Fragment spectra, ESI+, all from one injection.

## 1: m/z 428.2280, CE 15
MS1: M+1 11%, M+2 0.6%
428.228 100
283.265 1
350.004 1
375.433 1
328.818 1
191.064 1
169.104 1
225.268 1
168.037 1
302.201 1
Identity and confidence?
Likely multiply charged ion. Another ion of the same compound would help confirm this. RT 324 s.

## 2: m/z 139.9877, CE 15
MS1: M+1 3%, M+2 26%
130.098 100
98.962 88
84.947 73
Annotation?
Likely inorganic or metal-containing ion. A better scan would help confirm this. RT 366 s.

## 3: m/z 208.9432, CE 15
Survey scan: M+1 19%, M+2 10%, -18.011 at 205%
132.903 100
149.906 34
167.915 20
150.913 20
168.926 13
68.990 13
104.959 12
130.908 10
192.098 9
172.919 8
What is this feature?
Likely inorganic or metal-containing ion. RT 310 s.

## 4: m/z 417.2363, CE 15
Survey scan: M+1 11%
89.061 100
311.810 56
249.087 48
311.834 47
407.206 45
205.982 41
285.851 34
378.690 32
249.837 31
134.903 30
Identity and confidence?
Likely multiply charged ion. Another ion of the same compound would help confirm this. RT 325 s.

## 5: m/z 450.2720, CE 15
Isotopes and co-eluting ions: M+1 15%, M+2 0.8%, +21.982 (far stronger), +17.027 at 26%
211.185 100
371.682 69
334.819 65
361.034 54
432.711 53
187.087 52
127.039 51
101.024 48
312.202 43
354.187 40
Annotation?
Unknown. RT 362 s.

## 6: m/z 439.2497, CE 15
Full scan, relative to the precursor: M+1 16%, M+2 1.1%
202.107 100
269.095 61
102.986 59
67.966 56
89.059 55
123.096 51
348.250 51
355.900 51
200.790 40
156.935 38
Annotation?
Unknown. RT 353 s.

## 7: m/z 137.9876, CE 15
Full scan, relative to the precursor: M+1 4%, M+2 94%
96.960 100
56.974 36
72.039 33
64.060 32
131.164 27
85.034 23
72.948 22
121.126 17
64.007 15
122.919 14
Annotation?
Likely inorganic or metal-containing ion. A better scan would help confirm this. RT 344 s.

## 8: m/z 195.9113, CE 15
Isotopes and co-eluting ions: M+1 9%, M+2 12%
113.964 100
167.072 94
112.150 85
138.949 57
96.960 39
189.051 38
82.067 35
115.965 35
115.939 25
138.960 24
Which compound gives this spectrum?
Likely inorganic or metal-containing ion. A better scan would help confirm this. RT 342 s.

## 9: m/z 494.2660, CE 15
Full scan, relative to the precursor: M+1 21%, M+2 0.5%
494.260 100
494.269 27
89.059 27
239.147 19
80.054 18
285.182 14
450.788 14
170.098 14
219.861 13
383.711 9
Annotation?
Unknown. RT 370 s.

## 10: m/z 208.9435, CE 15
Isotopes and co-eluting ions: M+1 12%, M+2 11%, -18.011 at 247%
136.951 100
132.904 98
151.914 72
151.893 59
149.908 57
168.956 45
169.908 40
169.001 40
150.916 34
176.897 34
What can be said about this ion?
Likely inorganic or metal-containing ion. A better scan would help confirm this. RT 338 s.

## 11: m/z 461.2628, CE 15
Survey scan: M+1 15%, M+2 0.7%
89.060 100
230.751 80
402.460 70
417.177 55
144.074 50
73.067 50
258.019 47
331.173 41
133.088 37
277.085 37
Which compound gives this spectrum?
No confident match or formula. RT 362 s.

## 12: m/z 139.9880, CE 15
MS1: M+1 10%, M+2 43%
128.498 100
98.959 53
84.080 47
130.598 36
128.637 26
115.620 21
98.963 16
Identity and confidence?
Likely inorganic or metal-containing ion. A better scan would help confirm this. RT 354 s.

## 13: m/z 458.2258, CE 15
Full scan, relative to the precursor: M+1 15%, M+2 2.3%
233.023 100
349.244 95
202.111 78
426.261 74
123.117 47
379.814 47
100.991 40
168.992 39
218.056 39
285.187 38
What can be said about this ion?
Unknown. RT 354 s.

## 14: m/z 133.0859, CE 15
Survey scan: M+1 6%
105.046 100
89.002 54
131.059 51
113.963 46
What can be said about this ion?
Tentative composition C6H13O3+. Some main peaks are unassigned, so the spectrum may be mixed. RT 355 s.

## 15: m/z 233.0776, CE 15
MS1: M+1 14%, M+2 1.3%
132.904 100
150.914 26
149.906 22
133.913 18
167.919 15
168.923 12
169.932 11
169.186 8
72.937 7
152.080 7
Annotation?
Likely inorganic or metal-containing ion. RT 341 s.

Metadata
Instrument: Waters SYNAPT G2-S
